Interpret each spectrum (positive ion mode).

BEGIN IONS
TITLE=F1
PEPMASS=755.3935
755.395 999 precursor
753.388 174
738.373 120
588.242 129
586.156 127
531.895 120
496.157 118
453.233 151
441.251 311
440.246 745
415.051 111
385.211 118
343.209 245
338.129 165
309.143 131
298.113 129
266.149 111 C13H20N3O3+
256.153 127
239.134 125
230.154 138
229.152 785
213.101 142 C13H13N2O+
212.102 405 C9H14N3O3+
201.082 140
197.125 125
187.102 158
184.109 318
170.093 125
END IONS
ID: C33H55N8O12+; most likely C33H54N8O12 as [M+H]+. No structure assigned. This scan alone may not settle the call. Confidence 0.83. Observed at 172 s.

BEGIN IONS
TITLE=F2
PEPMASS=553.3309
553.333 124 precursor
527.002 69
482.983 66
458.064 63
438.170 89
431.761 63
426.258 81 C21H36N3O6+ (loss of C5H9N3O)
404.840 100
327.216 253
326.208 999
325.176 107 C16H25N2O5+
309.144 87 C15H21N2O5+
287.921 60
284.127 133 C17H18NO3+
281.167 63
263.145 81
262.104 56
254.143 94 C7H20N5O5+
243.130 77 C6H19N4O6+
230.163 63
229.149 484
228.130 94 C5H18N5O5+
200.135 109
185.121 83
155.081 62 C7H11N2O2+
118.079 62
115.966 78
74.929 60
END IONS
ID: Tentatively CCC(C)C(NC(=O)C(N)CC(N)=O)C(=O)N1CCCC1C(=O)N1CCCC1C(=O)NC(CC(C)C)C(=O)O or a related isomer (C26H44N6O7, [M+H]+). Likely class: Polypeptides. This scan alone may not settle the call. Confidence 0.52. Observed at 174 s.
Structure candidates for C26H44N6O7 [M+H]+, most likely first: 15% CCC(C)C(NC(=O)C(N)CC(N)=O)C(=O)N1CCCC1C(=O)N1CCCC1C(=O)NC(CC(C)C)C(=O)O; 4% CC(C)CC(NC(=O)C1CCCN1C(=O)C1CCCN1C(=O)C(NC(=O)C(N)CCC(N)=O)C(C)C)C(=O)O (in silico); 3% CCC(C)C(NC(=O)C1CCCN1C(=O)C1CCCN1C(=O)C(NC(=O)C(N)CC(N)=O)C(C)CC)C(=O)O (in silico); 78% other

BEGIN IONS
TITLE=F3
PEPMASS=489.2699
486.323 40
473.228 84
451.121 58
376.192 81 C24H26NO3+ (loss of CH11N3O3)
362.130 61 C17H20N3O6+ (loss of C8H17N)
342.181 88
329.228 68 C18H33O5+ (loss of C7H4N4O)
323.147 84 C17H23O6+ (loss of C8H14N4)
281.155 91 C19H21O2+
263.138 216 C14H19N2O3+
262.112 46
253.130 46
245.129 126
242.972 77
235.140 145 C8H19N4O4+
233.128 44 C13H17N2O2+
230.164 72 C14H20N3+
229.153 999 C11H21N2O3+
229.120 56 C15H17O2+
225.974 47
225.037 58
215.134 88
211.146 142 C16H19+
211.113 84 C15H15O+
183.154 188
183.062 100 C4H11N2O6+
173.126 61 C8H17N2O2+
141.102 95 C7H13N2O+
END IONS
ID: Tentatively CC(C)CC(N)C(=O)N1CCCC1C(=O)NC(Cc1ccc(O)cc1)C(=O)N1CCCC1C(=O)O or a related isomer (C25H36N4O6, [M+H]+). Likely class: Polypeptides. This scan alone may not settle the call. Confidence 0.51. Observed at 163 s.
Structure candidates for C25H36N4O6 [M+H]+, most likely first: 27% CC(C)CC(N)C(=O)N1CCCC1C(=O)NC(Cc1ccc(O)cc1)C(=O)N1CCCC1C(=O)O; 4% CCC(C)C(N)C(=O)N1CCCC1C(=O)NC(Cc1ccc(O)cc1)C(=O)N1CCCC1C(=O)O (in silico); 69% other

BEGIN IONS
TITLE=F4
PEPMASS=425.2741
425.271 999 precursor
408.128 73
403.088 42
401.058 89
379.998 85
331.212 59 C18H27N4O2+ (loss of C3H10O3)
313.201 83
312.184 97
310.217 119
310.178 70
291.092 67
282.209 51
245.120 151
239.033 104
230.104 91
222.015 73
215.140 252
215.095 48
213.163 51 C16H21+
211.139 230 C6H19N4O4+
211.087 68 C13H11N2O+
200.138 42 C9H18N3O2+
197.130 139 C15H17+
183.146 133
180.058 91
169.130 80
98.064 74
86.097 79 C5H12N+
END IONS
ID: C21H37N4O5+; most likely C21H36N4O5 as [M+H]+. No structure assigned. This scan alone may not settle the call. Confidence 0.88. Observed at 163 s.
Structure candidates for C21H36N4O5 [M+H]+, most likely first: 12% CC(C)CC(N)C(=O)N1CCCC1C(=O)NC(C(=O)N1CCCC1C(=O)O)C(C)C (in silico); 3% CCC(C)C(N)C(=O)N1CCCC1C(=O)NC(C(=O)N1CCCC1C(=O)O)C(C)C (in silico); 85% other

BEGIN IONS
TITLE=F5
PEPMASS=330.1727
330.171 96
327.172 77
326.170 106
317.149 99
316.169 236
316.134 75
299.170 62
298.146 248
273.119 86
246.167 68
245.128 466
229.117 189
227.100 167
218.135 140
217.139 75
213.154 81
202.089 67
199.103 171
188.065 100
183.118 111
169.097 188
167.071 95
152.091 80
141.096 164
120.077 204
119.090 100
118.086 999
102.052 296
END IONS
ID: Neutral losses: CH4O to 298.146. Low-mass fragments fit 118.086 C5H12NO2+. No confident formula. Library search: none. Observed at 182 s.

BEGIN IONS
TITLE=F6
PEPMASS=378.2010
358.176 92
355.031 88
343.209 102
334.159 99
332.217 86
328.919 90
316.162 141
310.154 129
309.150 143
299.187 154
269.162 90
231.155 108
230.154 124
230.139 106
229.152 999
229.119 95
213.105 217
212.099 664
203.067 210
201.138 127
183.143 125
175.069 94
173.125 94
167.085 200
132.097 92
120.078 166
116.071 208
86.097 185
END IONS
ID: Low-mass fragments fit 116.071 C5H10NO2+, 86.097 C5H12N+. No confident formula. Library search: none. Observed at 172 s.

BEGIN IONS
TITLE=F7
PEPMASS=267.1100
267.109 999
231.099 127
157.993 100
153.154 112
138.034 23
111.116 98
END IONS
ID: Best ion formula, uncertain: C16H15N2O2+. This scan alone may not settle the call. Observed at 164 s.

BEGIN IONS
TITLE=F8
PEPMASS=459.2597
459.258 999 precursor
392.232 108
362.197 155
361.147 141 C17H21N4O5+ (loss of C7H14)
360.185 374
358.161 118 C20H24NO5+ (loss of C4H11N3)
350.195 99 C19H28NO5+ (loss of C5H7N3)
339.218 93
317.135 128 C18H21O5+ (loss of C6H14N4)
287.133 118 C11H19N4O5+ (loss of C13H16)
263.139 203 C14H19N2O3+ (loss of C10H16N2O2)
263.075 99 C11H11N4O4+ (loss of C13H24O)
251.138 95 C13H19N2O3+
249.130 97
230.166 139
229.158 170 C16H21O+
224.161 128 C8H22N3O4+
197.127 364 C10H17N2O2+
181.095 114 C9H13N2O2+
178.133 120 C10H16N3+
169.135 182
169.113 108
167.116 93 C9H15N2O+
166.061 124 C7H8N3O2+
151.061 110
150.057 226
104.051 246
87.103 93
END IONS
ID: C24H35N4O5+; most likely C24H34N4O5 as [M+H]+. No structure assigned. Likely class: Polypeptides. This scan alone may not settle the call. Confidence 0.86. Observed at 167 s.
Structure candidates for C24H34N4O5 [M+H]+, most likely first: 19% CC(C)C(N)C(=O)N1CCCC1C(=O)N1CCCC1C(=O)NC(Cc1ccccc1)C(=O)O (in silico); 81% other

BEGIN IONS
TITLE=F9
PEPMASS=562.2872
562.292 281 precursor
360.206 90
346.111 42
335.138 46 C12H23N4O5S+
332.160 44
325.118 46
317.103 52
316.118 61
314.125 54
268.108 48
266.134 52
254.089 47
249.128 41
245.138 62
235.116 87
231.167 41
230.157 171
229.155 999
217.114 42
203.106 88 C13H15O2+
202.109 57
199.147 76 C15H19+
185.097 111 C13H13O+
179.003 59
175.106 66
173.095 55 C12H13O+
171.115 59 C13H15+
130.077 78
END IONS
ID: C24H44N5O8S+; most likely C24H43N5O8S as [M+H]+. No structure assigned. This scan alone may not settle the call. Confidence 0.85. Observed at 166 s.

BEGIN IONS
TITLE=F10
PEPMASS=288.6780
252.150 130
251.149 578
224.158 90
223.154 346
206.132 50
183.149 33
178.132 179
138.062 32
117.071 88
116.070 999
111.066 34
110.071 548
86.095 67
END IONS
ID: Low-mass fragments fit 86.095 C5H12N+. No confident formula. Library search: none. Observed at 168 s.

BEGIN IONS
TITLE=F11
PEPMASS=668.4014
668.392 999 precursor
606.998 66
566.282 71 C26H40N5O9+ (loss of C5H14N2)
555.310 368
543.085 66
532.191 72
523.343 69
522.321 83
510.087 90
500.246 69 C20H34N7O8+ (loss of C11H20O)
494.341 71
461.186 68
458.250 132
409.258 75
395.267 71
366.212 102
353.692 71
308.201 96
306.226 72
236.087 85
230.116 94
221.012 94
204.085 85
203.097 96
195.116 85 C15H15+
183.144 85
173.089 80
167.151 94
END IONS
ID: Best ion formula, uncertain: C31H54N7O9+. This scan alone may not settle the call. Confidence 0.68. Observed at 158 s.
Structure candidates for C31H53N7O9 [M+H]+, most likely first: 24% CCC(C)C(N)C(=O)N1CCCC1C(=O)N1CCCC1C(=O)NC(CC(C)C)C(=O)NC(C(=O)NC(CCC(N)=O)C(=O)O)C(C)O; 76% other

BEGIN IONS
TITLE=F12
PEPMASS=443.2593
443.259 69 precursor
441.228 150
405.201 113
401.178 132
400.259 157 C21H35N3NaO3+ (loss of HNCO)
399.097 119
397.242 113
360.120 103
324.121 150
309.111 166
306.179 100
303.086 160
292.133 138
287.114 257
269.039 163
252.127 81
241.052 110
234.127 291
233.132 999 C18H17+
233.059 141
229.147 188
227.184 110
186.121 41 C6H17N3NaO2+
END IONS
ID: Composition C22H36N4NaO4+; not identified further. This scan alone may not settle the call. Confidence 0.94. Observed at 156 s.
Structure candidates for C11H18N2O2 [2M+Na]+, most likely first: 30% Cyclo(proline-leucine), CC(C)CC1NC(=O)C2CCCN2C1=O; 70% other

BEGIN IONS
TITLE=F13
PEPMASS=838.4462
838.439 999 precursor
836.020 132
813.139 77
808.011 98
789.999 75
716.254 109
675.951 77
609.337 99
594.327 308
594.264 72
587.270 94
563.235 84
366.216 72
365.221 251
365.188 82
337.221 349
330.192 71
252.131 97
245.137 94
241.169 88 C16H21N2+
236.009 70
230.114 350
230.078 102
224.137 70
217.128 74 C8H17N4O3+
184.103 92
183.147 214 C10H19N2O+
183.124 71 C8H15N4O+
END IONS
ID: C41H60N9O10+; most likely C41H59N9O10 as [M+H]+. No structure assigned. This scan alone may not settle the call. Confidence 0.80. Observed at 181 s.
Structure candidates for C41H59N9O10 [M+H]+, most likely first: 31% CCC(C)C(NC(=O)C1CCCN1C(=O)CNC(=O)C1CCCN1C(=O)C(Cc1ccccc1)NC(=O)C1CCCN1)C(=O)N1CCCC1C(=O)NC(CC(N)=O)C(=O)O; 69% other

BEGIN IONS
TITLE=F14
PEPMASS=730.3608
730.362 999 precursor
728.451 54
697.151 39
694.917 42
617.290 71
527.286 45
506.297 44
499.127 48 C23H23N4O7S+
488.275 94
487.204 51
484.973 50
483.691 64
417.156 69
403.140 50
373.880 40
340.135 71
314.087 53
278.153 63
276.129 46
261.882 58
245.165 51
244.167 466
240.132 55
227.144 71
217.129 56 C8H17N4O3+
212.135 42 C5H18N5O4+
208.086 40
205.118 65
END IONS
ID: C35H52N7O8S+; most likely C35H51N7O8S as [M+H]+. No structure assigned. This scan alone may not settle the call. Confidence 0.86. Observed at 175 s.
Structure candidates for C35H51N7O8S [M+H]+, most likely first: 18% CSCCC(NC(=O)C1CCC(=O)N1)C(=O)N1CCCC1C(=O)NC(Cc1ccccc1)C(=O)N1CCCC1C(=O)NC(CCCCN)C(=O)O (in silico); 82% other

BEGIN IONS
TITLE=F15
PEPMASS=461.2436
395.224 181
378.226 157
363.179 389 C17H31O6S+ (loss of C3H6N4)
317.149 145
296.158 377 C14H22N3O4+ (loss of C6H15NO2S)
277.097 148 C9H17N4O4S+ (loss of C11H20O2)
267.122 184
266.131 368
253.136 154
250.108 184
249.128 510
236.128 175
235.116 818
229.151 999 C11H21N2O3+
220.115 166
217.123 223
208.103 232
199.179 151 C11H23N2O+
190.098 190 C10H12N3O+
183.154 299
181.101 148
166.057 172
152.055 175 C4H10NO5+
150.058 492 C5H12NO2S+
148.060 139 C5H10NO4+
133.081 178 C5H13N2S+
110.074 172
101.068 187
END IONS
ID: C20H37N4O6S+; most likely C20H36N4O6S as [M+H]+. No structure assigned. Likely class: Carboxylic acids and derivatives. This scan alone may not settle the call. Confidence 0.86. Observed at 161 s.
Structure candidates for C20H36N4O6S [M+H]+, most likely first: 10% CCC(C)C(NC(=O)C1CCCN1C(=O)C(CCSC)NC(=O)C(N)C(C)O)C(=O)O (in silico); 5% CSCCC(NC(=O)C(N)C(C)O)C(=O)N1CCCC1C(=O)NC(CC(C)C)C(=O)O (in silico); 85% other

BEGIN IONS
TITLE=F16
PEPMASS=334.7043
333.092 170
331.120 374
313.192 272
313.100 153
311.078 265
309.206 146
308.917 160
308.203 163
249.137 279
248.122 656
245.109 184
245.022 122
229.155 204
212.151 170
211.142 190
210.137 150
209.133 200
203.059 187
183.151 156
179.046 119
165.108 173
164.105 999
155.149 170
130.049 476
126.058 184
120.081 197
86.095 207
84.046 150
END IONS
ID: Low-mass fragments fit 86.095 C5H12N+. No confident formula. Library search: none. Observed at 156 s.

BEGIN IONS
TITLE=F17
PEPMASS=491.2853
489.286 38
472.263 49
451.113 36
434.973 37
430.261 45
281.096 56
260.109 32
235.156 36
235.123 49 C16H15N2+
230.158 161
229.154 999 C11H21N2O3+
229.113 32
218.143 62
216.143 50
213.117 53 C5H17N4O5+
211.044 30
164.074 50
132.104 102
119.055 54
END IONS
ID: Best ion formula, uncertain: C25H39N4O6+. Confidence 0.53. Observed at 164 s.
Structure candidates for C25H38N4O6 [M+H]+, most likely first: 36% tyrosyl-l-valyl-l-prolyl-l-leucine, CC(C)CC(NC(=O)C1CCCN1C(=O)C(NC(=O)C(N)Cc1ccc(O)cc1)C(C)C)C(=O)O; 64% other

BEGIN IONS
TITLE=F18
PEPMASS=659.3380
659.338 999 precursor
641.164 88
598.230 75
588.281 75 C32H38N5O6+ (loss of H9NO3)
392.182 91
390.764 93
364.210 83
363.160 86
345.186 86
344.183 756
341.188 128
326.166 93
322.112 82
317.177 90
316.156 90
298.151 120
288.165 99 C11H22N5O4+
269.103 148
266.126 73
245.112 73
244.127 71 C10H18N3O4+
229.116 148
227.103 483
220.061 94
200.139 95 C9H18N3O2+
199.107 214 C9H15N2O3+
161.038 103
155.095 95
END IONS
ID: C32H47N6O9+; most likely C32H46N6O9 as [M+H]+. No structure assigned. Likely class: Carboxylic acids and derivatives. This scan alone may not settle the call. Confidence 0.93. Observed at 184 s.
Structure candidates for C32H46N6O9 [M+H]+, most likely first: 21% CC(N)C(=O)N1CCCC1C(=O)NC(Cc1ccccc1)C(=O)N1CCCC1C(=O)NC(CCC(=O)O)C(=O)NC(C(=O)O)C(C)C (in silico); 79% other

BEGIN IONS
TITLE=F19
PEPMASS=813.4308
813.434 999 precursor
602.018 74
597.323 362
579.307 70
529.300 137
528.296 374
510.288 81
498.127 78 C21H24NO13+
384.149 76
383.193 101
355.679 63
319.169 66
318.171 157
312.194 456
300.158 85
286.143 84
284.128 66
283.129 62
264.207 65 C15H26N3O+
253.082 65
246.099 77
217.118 234
211.140 184
211.090 63
187.074 81
184.151 71
183.150 158 C10H19N2O+
155.080 74 C7H11N2O2+
END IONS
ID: C36H61N8O13+; most likely C36H60N8O13 as [M+H]+. No structure assigned. This scan alone may not settle the call. Confidence 0.73. Observed at 157 s.

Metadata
Sample origin: Staphylococcus aureus
Acquired on: maXis
Run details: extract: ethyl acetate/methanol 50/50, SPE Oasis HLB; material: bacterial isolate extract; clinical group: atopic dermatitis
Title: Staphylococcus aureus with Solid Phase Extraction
